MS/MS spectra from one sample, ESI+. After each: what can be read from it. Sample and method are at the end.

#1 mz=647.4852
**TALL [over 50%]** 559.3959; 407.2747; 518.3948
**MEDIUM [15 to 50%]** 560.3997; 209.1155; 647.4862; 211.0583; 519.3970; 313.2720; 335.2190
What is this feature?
Formula candidates: C34H67N2O9+ (88% of fragment height). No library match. tR 549 s.

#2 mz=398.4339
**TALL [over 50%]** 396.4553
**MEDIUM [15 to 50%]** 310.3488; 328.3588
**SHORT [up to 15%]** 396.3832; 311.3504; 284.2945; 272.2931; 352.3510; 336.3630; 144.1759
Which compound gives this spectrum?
Ion formula probably C26H56NO+. Much of the strong signal is not assigned to this ion. tR 557 s.

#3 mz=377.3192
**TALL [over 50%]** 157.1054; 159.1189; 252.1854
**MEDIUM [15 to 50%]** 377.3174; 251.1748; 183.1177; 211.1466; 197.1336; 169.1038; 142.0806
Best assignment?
Ion formula probably C28H41+. A better scan would help confirm this. Much of the strong signal is not assigned to this ion. tR 533 s.

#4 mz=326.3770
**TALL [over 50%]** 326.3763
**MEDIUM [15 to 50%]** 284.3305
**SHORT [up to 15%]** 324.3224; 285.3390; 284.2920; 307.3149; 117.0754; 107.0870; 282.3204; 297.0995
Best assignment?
Neutral losses: C3H6 to 284.3305. Fragments with one fitting formula: 107.0870 C8H11+. Formula: undetermined. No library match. tR 497 s.

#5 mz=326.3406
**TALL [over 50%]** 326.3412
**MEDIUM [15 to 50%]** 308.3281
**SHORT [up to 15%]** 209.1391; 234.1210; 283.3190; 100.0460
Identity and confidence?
Ion formula probably C21H44NO+. tR 555 s.

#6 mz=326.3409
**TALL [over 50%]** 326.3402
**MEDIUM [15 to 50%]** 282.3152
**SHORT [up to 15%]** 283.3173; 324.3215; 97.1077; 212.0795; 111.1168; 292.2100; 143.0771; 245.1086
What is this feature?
Formula candidates: C21H44NO+ (31% of fragment height). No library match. tR 544 s.

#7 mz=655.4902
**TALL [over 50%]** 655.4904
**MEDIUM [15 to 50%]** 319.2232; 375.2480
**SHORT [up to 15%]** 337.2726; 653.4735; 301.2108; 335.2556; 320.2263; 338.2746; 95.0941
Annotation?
Ion formula probably C39H68NaO6+. This spectrum alone may not be enough to confirm it. tR 539 s.

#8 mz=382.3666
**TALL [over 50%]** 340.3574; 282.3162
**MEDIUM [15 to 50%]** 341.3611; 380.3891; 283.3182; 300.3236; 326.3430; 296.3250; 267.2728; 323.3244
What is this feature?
Composition C24H48NO2+; not identified further. A better scan would help confirm this. Estimated probability 0.97. tR 561 s.
Annotated peaks: 282.3162 C19H40N+ (loss of C5H8O2); 326.3430 C21H44NO+ (loss of C3H4O); 340.3574 C22H46NO+ (loss of C2H2O)

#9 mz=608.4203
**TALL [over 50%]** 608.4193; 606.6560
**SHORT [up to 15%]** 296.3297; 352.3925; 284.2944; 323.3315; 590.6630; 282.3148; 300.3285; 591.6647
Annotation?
Ion formula probably C36H60NNaO3P+. This ion alone may not settle the call. tR 582 s.

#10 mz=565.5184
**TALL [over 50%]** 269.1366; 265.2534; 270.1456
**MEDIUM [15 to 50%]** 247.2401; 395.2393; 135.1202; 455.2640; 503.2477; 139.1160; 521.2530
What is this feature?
Ion formula probably C36H69O4+. tR 470 s.

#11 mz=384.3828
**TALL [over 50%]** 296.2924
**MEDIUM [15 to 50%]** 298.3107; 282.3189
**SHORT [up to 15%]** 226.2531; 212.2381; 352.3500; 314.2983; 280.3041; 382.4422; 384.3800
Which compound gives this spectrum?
Composition C24H50NO2+; not identified further. tR 543 s.

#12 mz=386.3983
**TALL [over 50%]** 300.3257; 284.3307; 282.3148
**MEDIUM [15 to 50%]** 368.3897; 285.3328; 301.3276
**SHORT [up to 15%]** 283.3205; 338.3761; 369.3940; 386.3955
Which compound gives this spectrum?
Ion C24H52NO2+, likely [M+H]+ of C24H51NO2; structure open. Estimated probability 0.72. tR 561 s.
Annotated peaks: 284.3307 C19H42N+ (loss of C5H10O2); 300.3257 C19H42NO+ (loss of C5H10O); 368.3897 C24H50NO+ (loss of H2O)

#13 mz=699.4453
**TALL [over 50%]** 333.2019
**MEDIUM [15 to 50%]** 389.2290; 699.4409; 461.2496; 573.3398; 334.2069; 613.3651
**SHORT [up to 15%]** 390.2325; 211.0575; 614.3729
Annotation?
Formula candidates: C43H57F2N4O2+ (97% of fragment height). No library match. tR 510 s.

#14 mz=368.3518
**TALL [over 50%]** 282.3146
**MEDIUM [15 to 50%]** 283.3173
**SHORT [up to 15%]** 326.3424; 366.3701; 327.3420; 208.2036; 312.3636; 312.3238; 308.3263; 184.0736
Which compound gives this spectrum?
Composition C23H46NO2+; not identified further. A better scan would help confirm this. tR 541 s.

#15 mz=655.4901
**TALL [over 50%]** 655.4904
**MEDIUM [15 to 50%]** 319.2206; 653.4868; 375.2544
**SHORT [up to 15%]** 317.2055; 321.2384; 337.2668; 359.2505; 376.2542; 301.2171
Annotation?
Formula: undetermined. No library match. tR 541 s.

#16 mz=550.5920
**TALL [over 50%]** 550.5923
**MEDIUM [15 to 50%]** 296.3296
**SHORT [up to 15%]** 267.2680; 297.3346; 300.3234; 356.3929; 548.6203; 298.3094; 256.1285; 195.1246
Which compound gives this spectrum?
Ion formula probably C37H76NO+. A better scan would help confirm this. tR 580 s.

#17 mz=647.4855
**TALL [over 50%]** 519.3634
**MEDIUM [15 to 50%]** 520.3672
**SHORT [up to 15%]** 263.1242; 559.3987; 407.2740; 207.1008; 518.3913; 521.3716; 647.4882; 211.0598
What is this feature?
Formula candidates: C34H67N2O9+ (87% of fragment height). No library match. tR 551 s.

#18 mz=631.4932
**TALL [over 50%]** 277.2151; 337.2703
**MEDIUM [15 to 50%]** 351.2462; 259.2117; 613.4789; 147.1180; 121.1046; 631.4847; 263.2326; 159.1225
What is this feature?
Ion formula probably C39H67O6+. A better scan would help confirm this. Much of the strong signal is not assigned to this ion. tR 536 s.

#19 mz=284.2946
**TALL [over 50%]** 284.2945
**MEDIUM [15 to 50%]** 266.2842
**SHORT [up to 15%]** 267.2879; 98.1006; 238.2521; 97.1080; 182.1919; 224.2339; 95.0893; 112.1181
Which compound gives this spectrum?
Ion C18H38NO+, likely [M+H]+ of C18H37NO; structure open. A better scan would help confirm this. Estimated probability 0.80. tR 506 s.
Annotated peaks: 182.1919 C12H24N+ (loss of C6H14O); 266.2842 C18H36N+ (loss of H2O); 284.2945 C18H38NO+ (precursor)

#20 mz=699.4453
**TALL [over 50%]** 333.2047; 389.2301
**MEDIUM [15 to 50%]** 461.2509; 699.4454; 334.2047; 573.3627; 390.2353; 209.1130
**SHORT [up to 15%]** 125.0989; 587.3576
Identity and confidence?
Formula: undetermined. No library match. tR 513 s.

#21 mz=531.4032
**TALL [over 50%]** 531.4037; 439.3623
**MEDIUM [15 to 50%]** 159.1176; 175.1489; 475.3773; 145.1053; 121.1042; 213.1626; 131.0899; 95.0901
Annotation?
Composition C33H55O5+; not identified further. tR 533 s.

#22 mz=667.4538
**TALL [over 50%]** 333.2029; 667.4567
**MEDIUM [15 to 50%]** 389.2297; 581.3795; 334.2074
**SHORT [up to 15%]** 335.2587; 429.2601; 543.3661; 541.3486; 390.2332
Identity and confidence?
Ion formula probably C39H64NaO7+. tR 538 s.
Annotated peaks: 333.2029 C18H30NaO4+; 389.2297 C21H34NaO5+; 429.2601 C24H38NaO5+; 541.3486 C31H50NaO6+ (loss of C8H14O); 543.3661 C31H52NaO6+ (loss of C8H12O); 667.4567 C39H64NaO7+ (precursor)

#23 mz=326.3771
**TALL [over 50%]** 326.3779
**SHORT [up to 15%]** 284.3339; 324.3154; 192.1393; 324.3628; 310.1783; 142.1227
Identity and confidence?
Ion formula probably C22H48N+. tR 498 s.

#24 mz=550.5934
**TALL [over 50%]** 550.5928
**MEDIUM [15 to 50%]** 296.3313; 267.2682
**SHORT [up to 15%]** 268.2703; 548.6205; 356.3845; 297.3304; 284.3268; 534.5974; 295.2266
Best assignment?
Ion formula probably C37H76NO+. Estimated probability 0.58. tR 572 s.
Annotated peaks: 267.2682 C18H35O+; 296.3313 C20H42N+; 550.5928 C37H76NO+ (precursor)

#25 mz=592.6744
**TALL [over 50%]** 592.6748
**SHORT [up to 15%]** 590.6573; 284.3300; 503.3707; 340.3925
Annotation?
Composition C41H86N+; not identified further. A better scan would help confirm this. tR 514 s.

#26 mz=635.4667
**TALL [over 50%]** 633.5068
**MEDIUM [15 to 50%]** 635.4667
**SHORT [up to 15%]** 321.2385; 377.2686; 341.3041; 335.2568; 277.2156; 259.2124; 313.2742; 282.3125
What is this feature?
Formula: undetermined. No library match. tR 572 s.

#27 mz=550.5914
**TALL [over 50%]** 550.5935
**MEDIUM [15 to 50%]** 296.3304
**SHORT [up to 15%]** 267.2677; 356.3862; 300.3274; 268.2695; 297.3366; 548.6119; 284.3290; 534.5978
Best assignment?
Ion formula probably C37H76NO+. A better scan would help confirm this. tR 575 s.

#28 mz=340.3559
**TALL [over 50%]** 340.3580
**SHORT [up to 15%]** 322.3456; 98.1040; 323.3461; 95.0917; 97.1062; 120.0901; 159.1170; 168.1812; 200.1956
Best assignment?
Ion formula probably C22H46NO+. tR 565 s.

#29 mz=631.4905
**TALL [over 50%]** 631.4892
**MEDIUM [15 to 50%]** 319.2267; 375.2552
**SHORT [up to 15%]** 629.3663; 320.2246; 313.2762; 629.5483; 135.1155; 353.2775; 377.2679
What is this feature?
Ion formula probably C37H68NaO6+. tR 577 s.
Annotated peaks: 313.2762 C19H37O3+; 375.2552 C21H36NaO4+; 631.4892 C37H68NaO6+ (precursor)

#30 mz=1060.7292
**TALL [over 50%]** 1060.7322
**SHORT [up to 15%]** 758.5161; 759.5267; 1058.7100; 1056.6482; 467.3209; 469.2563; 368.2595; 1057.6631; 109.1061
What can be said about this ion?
Ion formula probably C60H102NO14+. Estimated probability 0.58. tR 484 s.
Annotated peaks: 368.2595 C24H34NO2+; 469.2563 C35H33O+; 758.5161 C41H74O12+•; 759.5267 C41H75O12+; 1060.7322 C60H102NO14+ (precursor)
Structure candidates for C60H98O14 [M+NH4]+, most likely first: 0.29 C=C1C(O)C2OC3(CCC(C=CC(C)C4CC(C)=CC5(OC(CC(C)(O)C(=O)O)CCC5OC(=O)CCCCCCCCCCCCCCC)O4)O3)CCC2OC1C(O)CC(C)C1OC2(CCCCO2)CCC1C; 0.05 C=C1C(O)C2OC3(CCC(C=CC(C)C4CC(C)=CC5(OC(CC(C)(O)C(=O)O)CCC5OC(=O)CCCCCCCCCCCCCCC)O4)O3)CCC2OC1C(O)CC(C)C1CCCC2(OCCCC2C)O1; 0.05 C=C1C(O)C2OC3(CCC(C=CC(C)C4CC(C)=CC5(OC(CC(C)(O)C(=O)O)CCC5OC(=O)CCCCCCCCCCCCC(C)C)O4)O3)CCC2OC1C(O)CC(C)C1CCCC2(OCCCC2C)O1; 0.04 C=C1C(O)C2OC3(CCC(C=CC(C)C4CC(C)=CC5(OC(CC(C)(O)C(=O)O)CCC5OC(=O)CCCCCCCCCCCCC(C)C)O4)O3)CCC2OC1C(O)CC(C)C1OC2(CCCCO2)CCC1C; 0.57 not listed

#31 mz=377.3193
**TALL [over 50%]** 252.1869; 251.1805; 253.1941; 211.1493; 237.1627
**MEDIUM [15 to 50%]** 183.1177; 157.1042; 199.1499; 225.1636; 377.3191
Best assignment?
Ion formula probably C28H41+. Estimated probability 0.73. tR 535 s.
Annotated peaks: 183.1177 C14H15+ (loss of C14H26); 199.1499 C15H19+ (loss of C13H22); 211.1493 C16H19+ (loss of C12H22); 225.1636 C17H21+ (loss of C11H20); 251.1805 C19H23+ (loss of C9H18); 252.1869 C19H24+•; 377.3191 C28H41+ (precursor)
Structure candidates, most likely first: 0.08 CC(C)C(C)C=CC(C)C1CC=C2C3=C(CCC21C)C1(C)CCC(O)CC1=CC3 as [M+H-H2O]+; 0.07 CC(C)C(C)C=CC(C)C1CCC2C3=CC=C4C=CCCC4(C)C3=CCC21C as [M+H]+; 0.85 not listed

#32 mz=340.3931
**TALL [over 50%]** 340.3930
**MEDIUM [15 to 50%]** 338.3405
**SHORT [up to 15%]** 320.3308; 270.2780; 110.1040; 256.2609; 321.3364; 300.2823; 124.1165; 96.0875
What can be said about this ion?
Ion formula probably C23H50N+. A better scan would help confirm this. tR 544 s.

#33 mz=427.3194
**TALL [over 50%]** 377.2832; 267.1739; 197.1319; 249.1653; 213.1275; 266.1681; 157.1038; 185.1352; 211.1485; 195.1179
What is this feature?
Ion formula probably C28H43O3+. Estimated probability 0.84. tR 474 s.
Annotated peaks: 195.1179 C15H15+; 211.1485 C16H19+; 213.1275 C15H17O+; 266.1681 C19H22O+•; 267.1739 C19H23O+ (loss of C9H20O2); 377.2832 C27H37O+ (loss of CH6O2)

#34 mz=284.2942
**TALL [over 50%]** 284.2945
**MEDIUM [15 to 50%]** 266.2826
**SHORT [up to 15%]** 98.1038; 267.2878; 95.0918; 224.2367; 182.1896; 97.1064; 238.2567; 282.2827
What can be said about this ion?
Composition C18H38NO+; not identified further. A better scan would help confirm this. tR 508 s.

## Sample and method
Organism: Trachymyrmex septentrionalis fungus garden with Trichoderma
Mass spectrometer: impact
Preparation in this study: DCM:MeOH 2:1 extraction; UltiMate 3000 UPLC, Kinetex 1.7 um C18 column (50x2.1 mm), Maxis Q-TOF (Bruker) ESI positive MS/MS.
Material: fungus garden
Treatment: Trichoderma sp. JKS1884
Extract: dichloromethane-methanol 2:1
Dataset: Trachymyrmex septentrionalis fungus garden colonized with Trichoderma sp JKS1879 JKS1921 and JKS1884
